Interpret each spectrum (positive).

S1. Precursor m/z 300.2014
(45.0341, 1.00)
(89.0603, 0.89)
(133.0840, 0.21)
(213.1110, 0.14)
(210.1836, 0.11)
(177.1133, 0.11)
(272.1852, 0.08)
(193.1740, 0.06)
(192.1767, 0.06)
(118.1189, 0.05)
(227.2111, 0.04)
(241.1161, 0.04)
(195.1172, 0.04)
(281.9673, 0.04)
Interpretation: Likely Hexaethylene glycol, OCCOCCOCCOCCOCCOCCO (C12H26O7, [M+NH4]+). tR 114.7 min.
Fragment ions: 89.0603 = C4H9O2+ from *CCOCCO; 45.0341 = C2H5O+
Ranked candidates for C12H26O7 [M+NH4]+: Hexaethylene glycol, OCCOCCOCCOCCOCCOCCO, p=0.89; other, p=0.11

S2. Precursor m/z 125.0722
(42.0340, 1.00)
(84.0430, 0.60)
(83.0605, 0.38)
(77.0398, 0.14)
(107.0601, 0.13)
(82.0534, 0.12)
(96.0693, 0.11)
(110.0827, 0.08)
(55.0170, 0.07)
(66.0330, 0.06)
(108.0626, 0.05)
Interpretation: Tentative composition C6H9N2O+. tR 114.5 min.
Fragment ions: 107.0601 = C6H7N2+ (loss of H2O); 83.0605 = C4H7N2+ (loss of C2H2O); 66.0330 = C4H4N+ (loss of C2H5NO); 55.0170 = C3H3O+ (loss of C3H6N2); 42.0340 = C2H4N+ (loss of C4H5NO)

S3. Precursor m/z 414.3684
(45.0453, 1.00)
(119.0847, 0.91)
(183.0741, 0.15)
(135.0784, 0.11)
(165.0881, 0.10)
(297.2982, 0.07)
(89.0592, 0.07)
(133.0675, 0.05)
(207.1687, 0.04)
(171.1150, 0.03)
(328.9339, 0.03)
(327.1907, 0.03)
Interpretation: Small ions: 89.0592 C4H9O2+. Tentative formulas, best first: C23H48N3O3+ 0.14. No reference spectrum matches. tR 115.8 min.

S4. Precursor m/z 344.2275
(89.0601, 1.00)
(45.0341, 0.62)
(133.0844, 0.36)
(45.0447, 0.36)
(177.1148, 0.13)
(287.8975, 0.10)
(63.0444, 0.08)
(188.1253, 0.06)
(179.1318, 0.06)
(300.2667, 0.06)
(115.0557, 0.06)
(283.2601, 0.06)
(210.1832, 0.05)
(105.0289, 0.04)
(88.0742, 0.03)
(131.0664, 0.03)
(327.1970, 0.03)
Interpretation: Small ions: 89.0601 C4H9O2+, 63.0444 C2H7O2+, 45.0341 C2H5O+. Possible markers: 89.0601 (polyethylene glycol unit). Formula: undetermined. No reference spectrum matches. tR 115.7 min.

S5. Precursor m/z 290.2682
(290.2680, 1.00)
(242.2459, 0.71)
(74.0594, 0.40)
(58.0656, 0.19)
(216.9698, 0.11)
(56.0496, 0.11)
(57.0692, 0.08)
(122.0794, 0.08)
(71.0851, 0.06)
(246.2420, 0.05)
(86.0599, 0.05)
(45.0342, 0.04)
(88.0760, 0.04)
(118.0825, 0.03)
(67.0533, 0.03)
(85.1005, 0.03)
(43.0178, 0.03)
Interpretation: Composition C16H36NO3+; not identified further. tR 114.7 min.

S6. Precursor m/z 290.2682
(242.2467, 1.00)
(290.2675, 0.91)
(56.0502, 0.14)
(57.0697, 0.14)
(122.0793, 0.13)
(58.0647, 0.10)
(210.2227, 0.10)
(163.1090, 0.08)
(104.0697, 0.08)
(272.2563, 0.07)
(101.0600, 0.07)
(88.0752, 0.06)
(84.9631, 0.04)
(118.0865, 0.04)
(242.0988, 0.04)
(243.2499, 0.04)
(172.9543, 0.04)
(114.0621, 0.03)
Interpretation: [M+H]+ of C16H35NO3; a weak lead is N,N-bis(2-hydroxyethyl)dodecan-1-amine oxide, CCCCCCCCCCCC[N+]([O-])(CCO)CCO or something close to it. tR 115.8 min.
Fragment ions: 290.2675 = precursor; 272.2563 = C16H34NO2+ (loss of H2O); 242.2467 = C15H32NO+ (loss of CH4O2); 210.2227 = C14H28N+ (loss of C2H8O3); 118.0865 = C5H12NO2+; 104.0697 = C4H10NO2+; 101.0600 = C5H9O2+; 88.0752 = C4H10NO+; 58.0647 = C3H8N+; 57.0697 = C4H9+; 56.0502 = C3H6N+
Ranked candidates for C16H35NO3 [M+H]+: N,N-bis(2-hydroxyethyl)dodecan-1-amine oxide, CCCCCCCCCCCC[N+]([O-])(CCO)CCO, p=0.65; other, p=0.35

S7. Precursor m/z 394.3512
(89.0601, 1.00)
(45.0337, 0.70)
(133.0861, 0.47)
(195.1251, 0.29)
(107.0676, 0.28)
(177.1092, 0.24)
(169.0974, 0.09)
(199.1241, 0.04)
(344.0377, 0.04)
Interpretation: Likely formula C21H44O5 ([M+NH4]+, ion C21H48NO5+). Likely class: Organooxygen compounds. This scan alone may not settle the call. tR 115.4 min.
Fragment ions: 45.0337 = C2H5O+
Ranked candidates for C21H44O5 [M+NH4]+: 2-[2-[2-(2-tridecoxyethoxy)ethoxy]ethoxy]ethanol, CCCCCCCCCCCCCOCCOCCOCCOCCO, p=0.12; 2-[2-[2-(2-tridecan-7-yloxyethoxy)ethoxy]ethoxy]ethanol, CCCCCCC(CCCCCC)OCCOCCOCCOCCO, p=0.06; CCCCCCCCCCCC(C)OCCOCCOCCOCCO (in silico), p=0.04; other, p=0.78

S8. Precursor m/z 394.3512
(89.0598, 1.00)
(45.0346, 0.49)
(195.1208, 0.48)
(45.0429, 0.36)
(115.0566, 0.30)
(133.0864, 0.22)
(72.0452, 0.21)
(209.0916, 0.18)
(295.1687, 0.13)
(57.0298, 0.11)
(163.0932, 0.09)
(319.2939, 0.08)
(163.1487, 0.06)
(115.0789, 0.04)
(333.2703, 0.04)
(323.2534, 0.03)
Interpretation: Tentative composition C21H48NO5+. The call may need more than this one scan. tR 116.0 min.
Fragment ions: 163.1487 = C12H19+; 45.0346 = C2H5O+

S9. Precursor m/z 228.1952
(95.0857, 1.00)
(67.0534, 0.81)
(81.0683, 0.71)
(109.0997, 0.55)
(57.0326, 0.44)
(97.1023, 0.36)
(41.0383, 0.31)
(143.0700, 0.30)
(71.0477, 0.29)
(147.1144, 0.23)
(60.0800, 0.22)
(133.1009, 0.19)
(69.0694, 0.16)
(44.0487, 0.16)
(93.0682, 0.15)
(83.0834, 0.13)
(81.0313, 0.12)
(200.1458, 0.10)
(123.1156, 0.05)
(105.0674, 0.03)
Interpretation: Composition C13H26NO2+; not identified further. This scan alone may not settle the call. tR 115.7 min.
Fragment ions: 133.1009 = C10H13+ (loss of C3H13NO2); 123.1156 = C9H15+; 95.0857 = C7H11+; 69.0694 = C5H9+; 67.0534 = C5H7+; 60.0800 = C3H10N+; 57.0326 = C3H5O+; 44.0487 = C2H6N+; 41.0383 = C3H5+
Ranked candidates for C13H25NO2 [M+H]+: 13-aminotridec-8-enoic acid, NCCCCC=CCCCCCCC(=O)O, p=0.32; other, p=0.68

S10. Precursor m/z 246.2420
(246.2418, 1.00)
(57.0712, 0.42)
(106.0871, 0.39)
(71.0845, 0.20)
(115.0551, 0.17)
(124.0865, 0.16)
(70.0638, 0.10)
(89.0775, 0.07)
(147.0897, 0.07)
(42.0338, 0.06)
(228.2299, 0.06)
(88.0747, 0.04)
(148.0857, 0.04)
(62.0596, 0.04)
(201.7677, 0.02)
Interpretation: Composition C14H32NO2+; not identified further. This scan alone may not settle the call. tR 115.6 min.

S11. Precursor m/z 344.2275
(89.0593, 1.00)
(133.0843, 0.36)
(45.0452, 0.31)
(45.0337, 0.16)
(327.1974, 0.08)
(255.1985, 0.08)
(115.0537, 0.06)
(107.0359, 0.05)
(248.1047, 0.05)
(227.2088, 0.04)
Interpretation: Likely heptaethylene glycol, OCCOCCOCCOCCOCCOCCOCCO (C14H30O8, [M+NH4]+). This scan alone may not settle the call. tR 114.9 min.
Fragment ions: 115.0537 = C9H7+; 89.0593 = C4H9O2+ from *CCOCCO; 45.0337 = C2H5O+
Ranked candidates for C14H30O8 [M+NH4]+: heptaethylene glycol, OCCOCCOCCOCCOCCOCCOCCO, p=0.82; other, p=0.18

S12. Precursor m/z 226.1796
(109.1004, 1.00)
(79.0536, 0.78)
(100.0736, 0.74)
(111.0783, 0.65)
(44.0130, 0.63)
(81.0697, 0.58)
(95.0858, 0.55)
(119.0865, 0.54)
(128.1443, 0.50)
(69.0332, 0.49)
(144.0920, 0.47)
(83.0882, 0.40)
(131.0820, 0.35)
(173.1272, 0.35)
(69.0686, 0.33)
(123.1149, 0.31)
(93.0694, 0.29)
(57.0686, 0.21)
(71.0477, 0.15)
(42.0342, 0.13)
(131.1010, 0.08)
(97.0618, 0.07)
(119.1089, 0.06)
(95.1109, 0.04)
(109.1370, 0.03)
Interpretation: Tentative composition C13H24NO2+. tR 116.1 min.
Fragment ions: 128.1443 = C8H18N+ (loss of C5H6O2); 119.0865 = C9H11+; 109.1004 = C8H13+; 95.0858 = C7H11+; 93.0694 = C7H9+; 81.0697 = C6H9+; 79.0536 = C6H7+; 69.0332 = C4H5O+; 44.0130 = CH2NO+; 42.0342 = C2H4N+

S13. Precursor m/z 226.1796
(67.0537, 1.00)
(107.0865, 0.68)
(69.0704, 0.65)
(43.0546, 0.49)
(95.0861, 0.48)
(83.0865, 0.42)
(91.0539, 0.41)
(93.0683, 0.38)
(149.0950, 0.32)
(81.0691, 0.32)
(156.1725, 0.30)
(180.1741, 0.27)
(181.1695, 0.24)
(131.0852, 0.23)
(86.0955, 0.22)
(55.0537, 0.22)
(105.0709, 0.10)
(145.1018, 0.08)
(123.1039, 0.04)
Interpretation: Likely formula C13H23NO2 ([M+H]+, ion C13H24NO2+). tR 115.4 min.
Fragment ions: 180.1741 = C12H22N+ (loss of CH2O2); 149.0950 = C10H13O+ (loss of C3H11NO); 145.1018 = C11H13+ (loss of C2H11NO2); 131.0852 = C10H11+ (loss of C3H13NO2); 107.0865 = C8H11+; 105.0709 = C8H9+; 95.0861 = C7H11+; 91.0539 = C7H7+; 86.0955 = C5H12N+; 83.0865 = C6H11+; 81.0691 = C6H9+; 69.0704 = C5H9+; 67.0537 = C5H7+; 55.0537 = C4H7+; 43.0546 = C3H7+

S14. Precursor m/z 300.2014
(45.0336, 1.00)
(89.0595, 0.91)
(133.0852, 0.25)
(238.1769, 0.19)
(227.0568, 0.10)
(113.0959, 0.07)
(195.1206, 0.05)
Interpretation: Likely Hexaethylene glycol, OCCOCCOCCOCCOCCOCCO (C12H26O7, [M+NH4]+). tR 115.3 min.
Fragment ions: 133.0852 = C6H13O3+ from *CCOCCOCCO; 113.0959 = C7H13O+; 89.0595 = C4H9O2+ from *CCOCCO; 45.0336 = C2H5O+
Ranked candidates for C12H26O7 [M+NH4]+: Hexaethylene glycol, OCCOCCOCCOCCOCCOCCO, p=0.90; other, p=0.10

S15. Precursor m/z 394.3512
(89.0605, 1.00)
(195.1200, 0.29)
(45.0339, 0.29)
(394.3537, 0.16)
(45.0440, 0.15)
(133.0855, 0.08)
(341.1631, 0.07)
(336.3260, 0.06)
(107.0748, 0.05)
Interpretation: Tentative composition C21H48NO5+. This scan alone may not settle the call. tR 114.8 min.
Fragment ions: 394.3537 = precursor; 45.0339 = C2H5O+
Ranked candidates for C21H44O5 [M+NH4]+: 2-[2-[2-(2-tridecoxyethoxy)ethoxy]ethoxy]ethanol, CCCCCCCCCCCCCOCCOCCOCCOCCO, p=0.27; other, p=0.73

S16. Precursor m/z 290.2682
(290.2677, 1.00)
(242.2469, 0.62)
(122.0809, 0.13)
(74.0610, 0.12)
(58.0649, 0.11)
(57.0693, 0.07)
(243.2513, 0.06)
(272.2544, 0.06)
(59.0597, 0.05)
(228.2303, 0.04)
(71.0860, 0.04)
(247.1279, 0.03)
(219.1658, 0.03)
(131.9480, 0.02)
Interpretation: [M+H]+ of C16H35NO3; a weak lead is N,N-bis(2-hydroxyethyl)dodecan-1-amine oxide, CCCCCCCCCCCC[N+]([O-])(CCO)CCO or something close to it. Likely class: Organonitrogen compounds. tR 115.3 min.
Fragment ions: 290.2677 = precursor; 242.2469 = C15H32NO+ (loss of CH4O2); 122.0809 = C4H12NO3+; 74.0610 = C3H8NO+; 71.0860 = C5H11+; 58.0649 = C3H8N+; 57.0693 = C4H9+
Ranked candidates for C16H35NO3 [M+H]+: N,N-bis(2-hydroxyethyl)dodecan-1-amine oxide, CCCCCCCCCCCC[N+]([O-])(CCO)CCO, p=0.30; other, p=0.70

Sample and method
Source: Homo sapiens
Instrument: 6545 Q-TOF LC/MS
Study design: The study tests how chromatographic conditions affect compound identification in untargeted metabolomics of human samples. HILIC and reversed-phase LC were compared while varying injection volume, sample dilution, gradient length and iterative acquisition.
Sample: dose: 15 uL injection
Data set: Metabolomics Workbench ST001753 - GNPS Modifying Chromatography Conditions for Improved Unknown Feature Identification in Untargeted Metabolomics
